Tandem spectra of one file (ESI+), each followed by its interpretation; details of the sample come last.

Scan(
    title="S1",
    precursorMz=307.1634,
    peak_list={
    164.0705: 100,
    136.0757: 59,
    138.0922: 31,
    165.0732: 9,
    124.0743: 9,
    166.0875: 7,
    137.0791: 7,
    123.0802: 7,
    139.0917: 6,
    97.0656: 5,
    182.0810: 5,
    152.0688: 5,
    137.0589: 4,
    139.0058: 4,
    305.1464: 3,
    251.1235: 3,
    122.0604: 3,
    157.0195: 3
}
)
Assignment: By mass alone: 138.0922 C8H12NO+, 97.0656 C6H9O+. Formula: undetermined. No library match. RT = 3.9 min

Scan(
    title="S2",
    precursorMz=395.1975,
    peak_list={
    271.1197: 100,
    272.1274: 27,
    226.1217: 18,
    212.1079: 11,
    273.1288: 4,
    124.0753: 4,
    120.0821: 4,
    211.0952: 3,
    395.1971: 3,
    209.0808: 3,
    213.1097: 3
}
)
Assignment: Tentative composition C23H27N2O4+. This scan alone may not settle the call. RT = 4.0 min

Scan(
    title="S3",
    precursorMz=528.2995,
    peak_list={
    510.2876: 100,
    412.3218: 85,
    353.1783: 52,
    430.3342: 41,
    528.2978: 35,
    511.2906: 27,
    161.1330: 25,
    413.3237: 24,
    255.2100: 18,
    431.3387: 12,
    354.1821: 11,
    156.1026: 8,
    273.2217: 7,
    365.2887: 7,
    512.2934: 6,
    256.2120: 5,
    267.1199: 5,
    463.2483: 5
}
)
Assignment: Ion C27H46NO7S+, likely [M+H]+ of C27H45NO7S; structure open. RT = 4.3 min

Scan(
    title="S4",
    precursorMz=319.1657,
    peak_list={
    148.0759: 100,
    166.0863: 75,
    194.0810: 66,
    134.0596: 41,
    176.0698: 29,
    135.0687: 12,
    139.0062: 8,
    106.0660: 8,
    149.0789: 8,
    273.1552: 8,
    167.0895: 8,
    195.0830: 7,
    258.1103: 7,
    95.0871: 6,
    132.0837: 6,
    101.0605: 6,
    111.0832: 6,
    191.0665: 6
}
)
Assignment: Ion C17H23N2O4+, likely [M+H]+ of C17H22N2O4; structure open. Confidence 0.85. RT = 4.3 min.
Annotated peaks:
  101.0605: C5H9O2+
  106.0660: C7H8N+
  134.0596: C8H8NO+
  135.0687: C8H9NO+•
  148.0759: C9H10NO+
  166.0863: C9H12NO2+
  194.0810: C10H12NO3+

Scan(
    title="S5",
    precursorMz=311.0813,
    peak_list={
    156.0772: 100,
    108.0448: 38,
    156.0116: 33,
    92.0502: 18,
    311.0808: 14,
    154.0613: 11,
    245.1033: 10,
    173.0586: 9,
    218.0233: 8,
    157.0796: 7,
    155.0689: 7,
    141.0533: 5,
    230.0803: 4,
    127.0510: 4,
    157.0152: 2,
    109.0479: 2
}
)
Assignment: [M+H]+ of C12H14N4O4S, probably Sulfadimethoxine, COc1cc(NS(=O)(=O)c2ccc(N)cc2)nc(OC)n1. Confidence 0.79. RT = 4.4 min.
Annotated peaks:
  92.0502: C6H6N+ from *c1ccc(N)cc1
  108.0448: C6H6NO+
  154.0613: C6H8N3O2+ from *Nc1cc(OC)nc(OC)n1
  156.0116: C6H6NO2S+ from *S(=O)(=O)c1ccc(N)cc1
  156.0772: C6H10N3O2+ from *Nc1cc(OC)nc(OC)n1
  218.0233: C6H8N3O4S+ from *S(=O)(=O)Nc1cc(OC)nc(OC)n1
  245.1033: C12H13N4O2+ loss of H2O2S
  311.0808: precursor
Candidates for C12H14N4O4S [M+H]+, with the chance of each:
  Sulfadimethoxine, COc1cc(NS(=O)(=O)c2ccc(N)cc2)nc(OC)n1: 79%
  sulphamoprine, COc1cc(OC)nc(NS(=O)(=O)c2ccc(N)cc2)n1: 9%
  Sulfadoxine, COc1ncnc(NS(=O)(=O)c2ccc(N)cc2)c1OC: 5%
  not listed: 7%

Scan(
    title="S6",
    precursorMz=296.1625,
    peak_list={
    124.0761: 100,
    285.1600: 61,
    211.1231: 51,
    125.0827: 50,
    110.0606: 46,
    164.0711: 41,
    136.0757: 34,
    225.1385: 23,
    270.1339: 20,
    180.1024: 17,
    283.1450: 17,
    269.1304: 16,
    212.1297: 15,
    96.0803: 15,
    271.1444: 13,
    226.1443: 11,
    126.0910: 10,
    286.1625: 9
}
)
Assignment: By mass alone: 125.0827 C5H9N4+, 124.0761 C7H10NO+, 110.0606 C6H8NO+. Formula: undetermined. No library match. RT = 4.7 min

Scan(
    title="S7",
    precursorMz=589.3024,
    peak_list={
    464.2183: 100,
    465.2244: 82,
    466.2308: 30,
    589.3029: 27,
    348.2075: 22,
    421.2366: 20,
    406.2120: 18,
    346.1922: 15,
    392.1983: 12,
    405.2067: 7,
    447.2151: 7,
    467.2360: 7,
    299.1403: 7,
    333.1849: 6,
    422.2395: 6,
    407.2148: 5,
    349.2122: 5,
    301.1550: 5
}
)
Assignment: Ion C33H41N4O6+, likely [M+H]+ of C33H40N4O6; structure open. Likely class: Tetrapyrroles and derivatives. Confidence 0.87. RT = 5.1 min.
Annotated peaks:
  299.1403: C17H19N2O3+
  301.1550: C17H21N2O3+
  333.1849: C23H25O2+
  346.1922: C22H24N3O+
  348.2075: C22H26N3O+
  392.1983: C23H26N3O3+
  405.2067: C26H29O4+
  406.2120: C21H30N2O6+•
  421.2366: C25H31N3O3+•
  464.2183: C26H30N3O5+
  589.3029: precursor
Candidates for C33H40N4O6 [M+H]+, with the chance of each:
  CC=C1C(=CC2=NC(=Cc3[nH]c(CC4NC(=O)C(CC)=C4C)c(C)c3CCC(=O)O)C(CCC(=O)O)=C2C)NC(=O)C1C (in silico): 13%
  not listed: 87%

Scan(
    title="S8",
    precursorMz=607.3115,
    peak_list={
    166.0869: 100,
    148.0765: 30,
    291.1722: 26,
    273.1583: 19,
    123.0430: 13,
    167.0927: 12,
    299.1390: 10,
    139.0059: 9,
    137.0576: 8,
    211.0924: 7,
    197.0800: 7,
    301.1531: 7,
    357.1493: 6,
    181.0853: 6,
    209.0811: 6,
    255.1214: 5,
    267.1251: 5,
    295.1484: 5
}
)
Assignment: Ion C33H43N4O7+, likely [M+H]+ of C33H42N4O7; structure open. Likely class: Tetrapyrroles and derivatives. This scan alone may not settle the call. Confidence 0.87. RT = 5.3 min.
Annotated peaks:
  148.0765: C9H10NO+
  166.0869: C9H12NO2+
  211.0924: C6H15N2O6+
  267.1251: C15H15N4O+
  291.1722: C16H23N2O3+
  295.1484: C23H19+
  299.1390: C17H19N2O3+
  357.1493: C24H21O3+

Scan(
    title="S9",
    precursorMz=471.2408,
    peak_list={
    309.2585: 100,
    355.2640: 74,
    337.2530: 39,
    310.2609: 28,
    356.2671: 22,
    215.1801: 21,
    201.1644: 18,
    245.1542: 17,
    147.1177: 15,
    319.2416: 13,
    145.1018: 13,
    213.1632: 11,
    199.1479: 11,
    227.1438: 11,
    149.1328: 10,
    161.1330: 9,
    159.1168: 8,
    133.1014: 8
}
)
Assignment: Ion C24H39O7S+, likely [M+H]+ of C24H38O7S; structure open. Confidence 0.85. RT = 5.3 min.
Annotated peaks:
  133.1014: C10H13+
  145.1018: C11H13+
  147.1177: C11H15+
  149.1328: C11H17+
  159.1168: C12H15+
  161.1330: C12H17+
  199.1479: C15H19+
  201.1644: C15H21+
  215.1801: C16H23+
  227.1438: C16H19O+
  245.1542: C16H21O2+
  309.2585: C23H33+
Candidates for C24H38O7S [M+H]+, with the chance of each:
  CC(CCC(=O)O)C1CCC2C3CCC4CC(OS(=O)(=O)O)CCC4(C)C3CC(=O)C12C (in silico): 13%
  not listed: 87%

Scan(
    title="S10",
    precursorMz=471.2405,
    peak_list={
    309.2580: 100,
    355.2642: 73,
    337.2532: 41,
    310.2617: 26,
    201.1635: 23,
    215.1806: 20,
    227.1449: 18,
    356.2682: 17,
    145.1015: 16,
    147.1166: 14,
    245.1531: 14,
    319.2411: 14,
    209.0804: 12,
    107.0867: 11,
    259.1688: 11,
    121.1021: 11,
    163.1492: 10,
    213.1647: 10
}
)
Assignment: Ion C24H39O7S+, likely [M+H]+ of C24H38O7S; structure open. RT = 5.4 min

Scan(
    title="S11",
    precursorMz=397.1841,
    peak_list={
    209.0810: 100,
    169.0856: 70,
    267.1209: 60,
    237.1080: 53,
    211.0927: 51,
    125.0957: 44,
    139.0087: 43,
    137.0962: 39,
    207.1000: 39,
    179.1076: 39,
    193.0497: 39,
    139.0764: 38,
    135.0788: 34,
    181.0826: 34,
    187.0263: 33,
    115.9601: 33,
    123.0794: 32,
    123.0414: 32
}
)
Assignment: Tentative composition C18H30NaO8+. The call may need more than this one scan. Confidence 0.67. RT = 5.6 min.
Annotated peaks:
  125.0957: C8H13O+
  135.0788: C7H12NaO+
  137.0962: C9H13O+
  139.0764: C8H11O2+
  169.0856: C9H13O3+
  179.1076: C11H15O2+
  193.0497: C10H9O4+
  207.1000: C10H16NaO3+
  267.1209: C12H20NaO5+

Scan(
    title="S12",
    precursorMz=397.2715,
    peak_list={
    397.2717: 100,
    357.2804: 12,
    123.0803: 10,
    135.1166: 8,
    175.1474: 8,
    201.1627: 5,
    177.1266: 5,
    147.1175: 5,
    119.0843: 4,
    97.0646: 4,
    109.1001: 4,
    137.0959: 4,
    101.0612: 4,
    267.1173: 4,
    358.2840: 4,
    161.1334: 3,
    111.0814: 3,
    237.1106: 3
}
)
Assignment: Tentative composition C24H38NaO3+. Confidence 0.56. RT = 5.7 min.
Annotated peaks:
  97.0646: C6H9O+
  111.0814: C7H11O+
  135.1166: C10H15+
  137.0959: C9H13O+
  147.1175: C11H15+
  161.1334: C12H17+
  357.2804: C24H37O2+ loss of HNaO
  397.2717: precursor

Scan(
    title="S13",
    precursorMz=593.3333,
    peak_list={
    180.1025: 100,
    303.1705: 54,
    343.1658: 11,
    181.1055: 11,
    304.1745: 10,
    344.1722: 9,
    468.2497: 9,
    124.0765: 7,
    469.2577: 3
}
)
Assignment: [M+H]+ of C33H44N4O6; best candidate, uncertain: Urobilinogen, CCC1=C(C)C(Cc2[nH]c(Cc3[nH]c(CC4NC(=O)C(C)=C4CC)c(C)c3CCC(=O)O)c(CCC(=O)O)c2C)NC1=O. Likely class: Tetrapyrroles and derivatives. Confidence 0.65. RT = 5.9 min.
Annotated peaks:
  124.0765: C7H10NO+
  180.1025: C10H14NO2+
  303.1705: C17H23N2O3+
  343.1658: C19H23N2O4+
  468.2497: C26H34N3O5+
Candidates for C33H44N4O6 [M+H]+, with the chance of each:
  Urobilinogen, CCC1=C(C)C(Cc2[nH]c(Cc3[nH]c(CC4NC(=O)C(C)=C4CC)c(C)c3CCC(=O)O)c(CCC(=O)O)c2C)NC1=O: 65%
  CCC1=C(C)C(Cc2[nH]c(Cc3[nH]c(CC4NC(=O)C(CC)=C4C)c(C)c3CCC(=O)O)c(CCC(=O)O)c2C)NC1=O: 6%
  not listed: 29%

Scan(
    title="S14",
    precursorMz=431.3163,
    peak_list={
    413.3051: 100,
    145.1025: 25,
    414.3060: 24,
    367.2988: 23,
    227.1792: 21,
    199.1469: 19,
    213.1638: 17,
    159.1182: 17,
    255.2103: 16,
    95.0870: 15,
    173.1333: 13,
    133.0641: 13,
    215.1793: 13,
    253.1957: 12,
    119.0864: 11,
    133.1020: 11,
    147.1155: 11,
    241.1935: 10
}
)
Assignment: Likely CC(CCCC(CO)C(=O)O)C1CCC2C3C(O)CC4CC(O)CCC4(C)C3CC(O)C12C or a close isomer (C27H46O6, [M+H-2H2O]+). Likely class: Steroids and steroid derivatives. Confidence 0.87. RT = 6.0 min.
Annotated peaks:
  119.0864: C9H11+
  133.1020: C10H13+
  145.1025: C11H13+
  159.1182: C12H15+
  173.1333: C13H17+
  213.1638: C16H21+
  215.1793: C16H23+
  227.1792: C17H23+
  253.1957: C19H25+
  413.3051: C27H41O3+ loss of H2O
Candidates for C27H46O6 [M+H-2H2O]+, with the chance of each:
  CC(CCCC(CO)C(=O)O)C1CCC2C3C(O)CC4CC(O)CCC4(C)C3CC(O)C12C: 31%
  CC(CCC(O)C(C)C(=O)O)C1CCC2C3C(O)CC4CC(O)CCC4(C)C3CC(O)C12C: 7%
  CC(CC(O)CC(C)C1CCC2C3C(O)CC4CC(O)CCC4(C)C3CC(O)C12C)C(=O)O: 4%
  not listed: 58%

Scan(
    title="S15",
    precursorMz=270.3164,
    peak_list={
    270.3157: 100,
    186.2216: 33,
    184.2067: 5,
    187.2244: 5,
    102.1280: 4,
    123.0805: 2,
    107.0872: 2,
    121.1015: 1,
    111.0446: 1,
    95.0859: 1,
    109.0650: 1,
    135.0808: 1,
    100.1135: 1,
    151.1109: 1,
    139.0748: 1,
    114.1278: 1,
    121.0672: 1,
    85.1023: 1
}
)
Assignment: The ion is C18H40N+. This scan alone may not settle the call. Confidence 0.97. RT = 6.7 min.
Annotated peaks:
  102.1280: C6H16N+
  184.2067: C12H26N+ loss of C6H14
  186.2216: C12H28N+ loss of C6H12
  270.3157: precursor

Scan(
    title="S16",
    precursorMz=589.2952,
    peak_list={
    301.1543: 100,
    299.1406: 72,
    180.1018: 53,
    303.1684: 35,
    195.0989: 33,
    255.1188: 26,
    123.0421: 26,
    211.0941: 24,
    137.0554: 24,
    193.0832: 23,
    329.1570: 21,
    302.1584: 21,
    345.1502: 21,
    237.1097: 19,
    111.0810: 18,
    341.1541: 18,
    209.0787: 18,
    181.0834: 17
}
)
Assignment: By mass alone: 111.0810 C7H11O+. Formula: undetermined. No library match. RT = 7.1 min

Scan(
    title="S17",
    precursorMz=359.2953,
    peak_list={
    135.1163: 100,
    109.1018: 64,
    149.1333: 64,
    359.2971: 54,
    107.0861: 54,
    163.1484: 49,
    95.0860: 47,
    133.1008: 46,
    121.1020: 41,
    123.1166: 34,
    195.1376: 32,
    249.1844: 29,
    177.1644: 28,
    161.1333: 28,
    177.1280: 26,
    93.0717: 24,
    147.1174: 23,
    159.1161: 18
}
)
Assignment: [M+H-H2O]+ of C24H40O3; best candidate, uncertain: Lithocholic acid, CC(CCC(=O)O)C1CCC2C3CCC4CC(O)CCC4(C)C3CCC12C. Confidence 0.59. RT = 7.3 min.
Annotated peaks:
  95.0860: C7H11+
  107.0861: C8H11+
  109.1018: C8H13+
  123.1166: C9H15+
  133.1008: C10H13+
  135.1163: C10H15+
  147.1174: C11H15+
  149.1333: C11H17+
  161.1333: C12H17+
  163.1484: C12H19+
  177.1280: C12H17O+
  177.1644: C13H21+
  195.1376: C12H19O2+
  359.2971: precursor
Candidates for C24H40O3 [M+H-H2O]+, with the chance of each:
  Lithocholic acid, CC(CCC(=O)O)C1CCC2C3CCC4CC(O)CCC4(C)C3CCC12C: 59%
  CC(CCC(=O)O)C1CCC2C3CCC4CCCC(O)C4(C)C3CCC12C: 4%
  7alpha-Hydroxy-5beta-cholan-24-oic Acid, CC(CCC(=O)O)C1CCC2C3C(O)CC4CCCCC4(C)C3CCC12C: 3%
  not listed: 34%

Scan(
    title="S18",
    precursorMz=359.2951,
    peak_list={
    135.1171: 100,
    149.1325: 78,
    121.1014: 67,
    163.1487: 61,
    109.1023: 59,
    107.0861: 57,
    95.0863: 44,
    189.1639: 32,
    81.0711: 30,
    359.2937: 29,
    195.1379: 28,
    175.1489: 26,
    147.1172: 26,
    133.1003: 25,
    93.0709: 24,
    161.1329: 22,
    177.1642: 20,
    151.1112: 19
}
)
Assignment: [M+H-H2O]+ of C24H40O3; a weak lead is Lithocholic acid, CC(CCC(=O)O)C1CCC2C3CCC4CC(O)CCC4(C)C3CCC12C or something close to it. Likely class: Steroids and steroid derivatives. Confidence 0.53. RT = 7.3 min.
Annotated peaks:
  93.0709: C7H9+
  95.0863: C7H11+
  107.0861: C8H11+
  109.1023: C8H13+
  135.1171: C10H15+
  147.1172: C11H15+
  149.1325: C11H17+
  151.1112: C10H15O+
  161.1329: C12H17+
  163.1487: C12H19+
  175.1489: C13H19+
  177.1642: C13H21+
  189.1639: C14H21+
  195.1379: C12H19O2+
  359.2937: precursor
Candidates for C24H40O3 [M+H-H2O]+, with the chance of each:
  Lithocholic acid, CC(CCC(=O)O)C1CCC2C3CCC4CC(O)CCC4(C)C3CCC12C: 47%
  CC(CCC(=O)O)C1CCC2C3CCC4CCCC(O)C4(C)C3CCC12C: 4%
  CC(CCC1CCC2C3CCC4CC(O)CCC4(C)C3CCC12C)C(=O)O: 3%
  not listed: 46%

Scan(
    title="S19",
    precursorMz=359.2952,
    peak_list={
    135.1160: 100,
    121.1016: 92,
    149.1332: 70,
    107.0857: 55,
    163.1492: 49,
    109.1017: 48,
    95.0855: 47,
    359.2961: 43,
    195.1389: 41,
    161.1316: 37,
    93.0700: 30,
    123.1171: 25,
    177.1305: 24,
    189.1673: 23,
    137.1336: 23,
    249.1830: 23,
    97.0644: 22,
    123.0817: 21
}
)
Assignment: [M+H-H2O]+ of C24H40O3; best candidate, uncertain: Lithocholic acid, CC(CCC(=O)O)C1CCC2C3CCC4CC(O)CCC4(C)C3CCC12C. Likely class: Steroids and steroid derivatives. Confidence 0.58. RT = 7.4 min.
Annotated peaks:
  93.0700: C7H9+
  95.0855: C7H11+
  97.0644: C6H9O+
  107.0857: C8H11+
  109.1017: C8H13+
  123.1171: C9H15+
  137.1336: C10H17+
  149.1332: C11H17+
  163.1492: C12H19+
  195.1389: C12H19O2+
  359.2961: precursor
Candidates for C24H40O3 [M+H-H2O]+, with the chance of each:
  Lithocholic acid, CC(CCC(=O)O)C1CCC2C3CCC4CC(O)CCC4(C)C3CCC12C: 58%
  CC(CCC(=O)O)C1CCC2C3CCC4CCCC(O)C4(C)C3CCC12C: 4%
  7alpha-Hydroxy-5beta-cholan-24-oic Acid, CC(CCC(=O)O)C1CCC2C3C(O)CC4CCCCC4(C)C3CCC12C: 3%
  not listed: 35%

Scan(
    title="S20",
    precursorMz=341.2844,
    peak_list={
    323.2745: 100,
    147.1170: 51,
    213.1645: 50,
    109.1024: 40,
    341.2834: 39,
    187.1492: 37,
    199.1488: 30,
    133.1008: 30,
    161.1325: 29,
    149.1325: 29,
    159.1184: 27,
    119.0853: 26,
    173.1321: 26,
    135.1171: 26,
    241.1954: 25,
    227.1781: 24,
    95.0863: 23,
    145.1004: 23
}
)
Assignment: Ion C24H37O+, likely [M+H-2H2O]+ of C24H40O3; structure open. Likely class: Steroids and steroid derivatives. Confidence 0.79. RT = 7.4 min.
Annotated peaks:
  95.0863: C7H11+
  109.1024: C8H13+
  119.0853: C9H11+
  133.1008: C10H13+
  135.1171: C10H15+
  147.1170: C11H15+
  149.1325: C11H17+
  161.1325: C12H17+
  173.1321: C13H17+
  187.1492: C14H19+
  199.1488: C15H19+
  213.1645: C16H21+
  241.1954: C18H25+
  323.2745: C24H35+ loss of H2O
  341.2834: precursor
Candidates, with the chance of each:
  CC(CCC=O)C1CCC2C3C(O)CC4CCCCC4(C)C3CC(O)C12C as [M+H-2H2O]+: 6%
  CC(CCC=O)C1CCC2C3CCC4CC(=O)CCC4(C)C3CCC12C as [M+H-H2O]+: 5%
  Lithocholic acid, CC(CCC(=O)O)C1CCC2C3CCC4CC(O)CCC4(C)C3CCC12C as [M+H-2H2O]+: 4%
  CC(CCC=O)C1CCC2C3CC(O)C4CC(O)CCC4(C)C3CCC12C as [M+H-2H2O]+: 3%
  not listed: 82%

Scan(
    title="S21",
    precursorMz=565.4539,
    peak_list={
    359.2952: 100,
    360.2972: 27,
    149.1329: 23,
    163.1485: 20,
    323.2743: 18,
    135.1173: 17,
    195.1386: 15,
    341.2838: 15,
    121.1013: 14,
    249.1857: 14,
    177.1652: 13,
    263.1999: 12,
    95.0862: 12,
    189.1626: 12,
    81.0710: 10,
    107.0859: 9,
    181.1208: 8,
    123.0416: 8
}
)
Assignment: By mass alone: 163.1485 C12H19+, 149.1329 C11H17+, 135.1173 C10H15+, 107.0859 C8H11+, 95.0862 C7H11+. Formula: undetermined. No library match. RT = 7.4 min

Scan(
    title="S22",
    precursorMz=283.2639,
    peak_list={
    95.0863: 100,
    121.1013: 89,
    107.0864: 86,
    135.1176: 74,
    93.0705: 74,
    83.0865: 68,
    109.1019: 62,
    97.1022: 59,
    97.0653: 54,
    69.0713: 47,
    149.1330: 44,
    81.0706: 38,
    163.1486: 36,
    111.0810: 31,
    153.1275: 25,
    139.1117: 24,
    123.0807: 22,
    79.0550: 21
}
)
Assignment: Ion C18H35O2+, likely [M+H]+ of C18H34O2; structure open. Likely class: Fatty Acyls. Confidence 0.85. RT = 7.6 min.
Annotated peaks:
  79.0550: C6H7+
  81.0706: C6H9+
  83.0865: C6H11+
  93.0705: C7H9+
  95.0863: C7H11+
  97.0653: C6H9O+
  97.1022: C7H13+
  107.0864: C8H11+
  109.1019: C8H13+
  111.0810: C7H11O+
  135.1176: C10H15+
  139.1117: C9H15O+
  149.1330: C11H17+
  153.1275: C10H17O+

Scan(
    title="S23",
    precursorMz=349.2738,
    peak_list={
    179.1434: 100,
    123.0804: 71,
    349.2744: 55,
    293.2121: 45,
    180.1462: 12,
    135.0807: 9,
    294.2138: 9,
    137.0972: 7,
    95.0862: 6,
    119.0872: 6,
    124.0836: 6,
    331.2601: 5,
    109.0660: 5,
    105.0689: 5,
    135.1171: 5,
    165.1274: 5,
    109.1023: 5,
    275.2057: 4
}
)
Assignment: Ion C22H37O3+, likely [M+H]+ of C22H36O3; structure open. Confidence 0.78. RT = 7.7 min.
Annotated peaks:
  95.0862: C7H11+
  109.0660: C7H9O+
  109.1023: C8H13+
  135.0807: C9H11O+
  135.1171: C10H15+
  137.0972: C9H13O+
  165.1274: C11H17O+
  179.1434: C12H19O+
  293.2121: C18H29O3+ loss of C4H8
  349.2744: precursor
Candidates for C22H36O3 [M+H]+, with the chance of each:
  12,15-Epoxy-13,14-dimethyleicosa-10,12,14-trienoic acid, CCCCCc1oc(C=CCCCCCCCCC(=O)O)c(C)c1C: 38%
  not listed: 62%

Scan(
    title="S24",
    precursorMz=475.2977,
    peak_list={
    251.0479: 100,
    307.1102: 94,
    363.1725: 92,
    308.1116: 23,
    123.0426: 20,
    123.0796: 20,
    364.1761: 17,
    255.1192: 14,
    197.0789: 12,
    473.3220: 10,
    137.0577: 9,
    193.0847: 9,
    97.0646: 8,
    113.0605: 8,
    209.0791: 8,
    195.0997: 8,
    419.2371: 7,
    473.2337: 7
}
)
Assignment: Ion C28H44O4P+, likely [M+H]+ of C28H43O4P; structure open. This scan alone may not settle the call. Confidence 0.82. RT = 8.4 min.
Annotated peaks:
  97.0646: C6H9O+
  251.0479: C12H12O4P+
  307.1102: C16H20O4P+
  363.1725: C20H28O4P+
  419.2371: C24H36O4P+ loss of C4H8
Candidates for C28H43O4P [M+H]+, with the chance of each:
  bis(2,4-ditert-butylphenyl) hydrogen phosphate, CC(C)(C)c1ccc(OP(=O)(O)Oc2ccc(C(C)(C)C)cc2C(C)(C)C)c(C(C)(C)C)c1: 36%
  bis(2,6-ditert-butylphenyl) hydrogen phosphate, CC(C)(C)c1cccc(C(C)(C)C)c1OP(=O)(O)Oc1c(C(C)(C)C)cccc1C(C)(C)C: 5%
  bis(4-tert-butylphenyl) 2-ethylhexyl phosphate, CCCCC(CC)COP(=O)(Oc1ccc(C(C)(C)C)cc1)Oc1ccc(C(C)(C)C)cc1: 3%
  CC(C)(C)CC(C)(C)c1ccc(OP(=O)(O)Oc2ccc(C(C)(C)CC(C)(C)C)cc2)cc1: 3%
  not listed: 53%

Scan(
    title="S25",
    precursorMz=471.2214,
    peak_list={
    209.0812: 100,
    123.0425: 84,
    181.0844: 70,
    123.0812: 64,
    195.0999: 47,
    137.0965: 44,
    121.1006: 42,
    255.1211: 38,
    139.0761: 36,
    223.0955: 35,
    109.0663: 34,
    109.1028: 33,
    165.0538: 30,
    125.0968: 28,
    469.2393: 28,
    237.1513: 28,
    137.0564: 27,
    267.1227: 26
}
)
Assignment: By mass alone: 139.0761 C8H11O2+, 137.0965 C9H13O+, 125.0968 C8H13O+. Formula: undetermined. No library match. RT = 9.2 min

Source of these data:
Species named by the depositors: Homo sapiens
Instrument: maXis
Study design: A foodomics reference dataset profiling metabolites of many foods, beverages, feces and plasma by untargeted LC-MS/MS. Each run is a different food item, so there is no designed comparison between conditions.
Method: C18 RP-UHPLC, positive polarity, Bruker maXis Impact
Extract: ethanol
Dataset: CIAO C18-LC-MS/MS Positive Polarity
Tags: fecal, plasma, food
